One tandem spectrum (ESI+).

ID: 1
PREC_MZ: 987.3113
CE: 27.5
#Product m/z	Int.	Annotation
69.034	5.1	C4H5O+
73.029	2.8
81.034	8.8	C5H5O+
85.029	10.9	C4H5O2+
97.029	7.1	C5H5O2+
99.044	12.5	C5H7O2+
103.039	4.5	C4H7O3+
109.029	17.7	C6H5O2+
127.039	85.4	C6H7O3+
145.049	7.5	C6H9O4+
187.060	2.7
253.070	2.8
271.081	6.3	C12H15O7+
289.091	2.5
324.062	2.4
335.091	3.4
339.086	4.5	C19H15O6+
360.098	2.6
363.086	6.0	C21H15O6+
375.122	3.5
378.109	10.6	C22H18O6+•
393.132	77.9	C23H21O6+
411.143	100.0	C23H23O7+
412.147	2.4
415.123	2.6
519.165	2.8
681.216	4.2	C35H37O14+
807.248	3.4
END
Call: Likely formula C47H54O23 ([M+H]+, ion C47H55O23+).

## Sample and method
Study organism: Ormosia hosiei
Mass spectrometer: Q Exactive
Title: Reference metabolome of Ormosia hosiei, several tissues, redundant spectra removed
